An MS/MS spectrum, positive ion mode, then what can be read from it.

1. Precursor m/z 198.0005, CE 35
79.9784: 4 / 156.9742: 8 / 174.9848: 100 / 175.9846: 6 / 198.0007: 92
Reads as inorganic or metal-containing ion. A better scan would help confirm this. RT 20.3 min.

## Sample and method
Organism or sample type: Mus musculus
Mass spectrometer: Thermo Q Exactive Orbitrap
Material: placenta
Genotype: Akita (diabetic dam)
Method: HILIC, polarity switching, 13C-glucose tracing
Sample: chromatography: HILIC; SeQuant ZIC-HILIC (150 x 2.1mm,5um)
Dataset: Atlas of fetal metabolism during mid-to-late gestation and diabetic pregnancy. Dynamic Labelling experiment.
